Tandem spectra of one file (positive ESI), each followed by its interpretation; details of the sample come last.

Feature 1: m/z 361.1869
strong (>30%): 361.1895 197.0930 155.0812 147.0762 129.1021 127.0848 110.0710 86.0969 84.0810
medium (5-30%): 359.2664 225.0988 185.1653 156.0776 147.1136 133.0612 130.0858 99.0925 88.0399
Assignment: Formula candidates: C18H25N4O4+ (87% of fragment height). Small ions: 147.0762 C5H11N2O3+, 110.0710 C5H8N3+, 99.0925 C5H11N2+, 88.0399 C3H6NO2+, 86.0969 C5H12N+, 84.0810 C5H10N+. Possible markers: 110.0710 (histidine immonium), 86.0969 (leucine or isoleucine immonium), 84.0810 (lysine or pipecolate immonium). Eluted at 0.8 min.

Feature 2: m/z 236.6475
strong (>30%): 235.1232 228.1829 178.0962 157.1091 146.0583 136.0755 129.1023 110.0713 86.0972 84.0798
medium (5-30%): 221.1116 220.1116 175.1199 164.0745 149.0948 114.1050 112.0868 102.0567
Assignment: Unknown. Eluted at 0.6 min.

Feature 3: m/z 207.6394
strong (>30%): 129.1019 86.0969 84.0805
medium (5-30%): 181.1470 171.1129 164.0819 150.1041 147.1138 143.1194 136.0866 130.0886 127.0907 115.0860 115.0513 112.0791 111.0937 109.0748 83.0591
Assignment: Unassigned. Eluted at 0.7 min.

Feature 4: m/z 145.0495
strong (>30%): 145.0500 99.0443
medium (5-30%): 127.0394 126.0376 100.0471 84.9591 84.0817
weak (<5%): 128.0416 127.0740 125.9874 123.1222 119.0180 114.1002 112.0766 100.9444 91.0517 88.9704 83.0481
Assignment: Neutral losses: H2O to 127.0394, CH2O2 to 99.0443. Small ions: 127.0394 C6H7O3+. Eluted at 0.6 min.

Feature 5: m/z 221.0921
strong (>30%): 175.0860 [C10H11N2O+] 132.0437 [C8H6NO+] 130.0648 [C9H8N+] 120.0821 84.0804 [C5H10N+]
medium (5-30%): 197.1029 193.1346 178.1230 178.0968 158.0604 [C10H8NO+] 157.0747 156.0778 143.1155 129.1039 121.0845 110.0719 103.0534 86.0964
Assignment: Ion C11H13N2O3+, likely [M+H]+ of C11H12N2O3; structure open. Confidence 0.83. Eluted at 0.7 min.

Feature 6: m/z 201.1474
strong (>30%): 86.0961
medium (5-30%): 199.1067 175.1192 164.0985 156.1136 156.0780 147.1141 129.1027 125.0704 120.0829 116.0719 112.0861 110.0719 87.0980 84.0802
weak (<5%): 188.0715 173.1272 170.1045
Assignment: Small ions: 129.1027 C6H13N2O+. Eluted at 0.7 min.

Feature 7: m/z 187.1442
strong (>30%): 147.1125 [C6H15N2O2+] 86.0961 [C5H12N+] 84.0802 [C5H10N+]
medium (5-30%): 187.1452 [C9H19N2O2+ (precursor)] 130.0859 [C6H12NO2+] 129.1028 [C6H13N2O+] 87.0991
weak (<5%): 169.0780 160.1149 154.0963 148.1178 144.0809 131.0907 129.0689 128.9522 118.0891 112.0755 109.0654
Assignment: Ion C9H19N2O2+, likely [M+H]+ of C9H18N2O2; structure open. Confidence 0.79. Eluted at 0.6 min.

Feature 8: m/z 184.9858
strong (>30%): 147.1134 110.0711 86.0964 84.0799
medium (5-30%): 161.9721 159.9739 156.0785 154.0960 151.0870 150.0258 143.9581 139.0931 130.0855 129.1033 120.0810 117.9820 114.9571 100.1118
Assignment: Reads as inorganic or metal-containing ion. This scan alone may not settle the call. Confidence 0.78. Eluted at 0.5 min.

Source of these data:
Organism: Eggerthella lenta
Mass spectrometer: maXis
Preparation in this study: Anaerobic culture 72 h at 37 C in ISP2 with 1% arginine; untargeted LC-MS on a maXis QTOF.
This injection: strain: 11C; method: maXis; setting: anaerobic, 37 C; medium: ISP2 with 1% arginine; time: 72 h
Study: UCSF E lenta cultures of 30 isolates
Keywords: culture
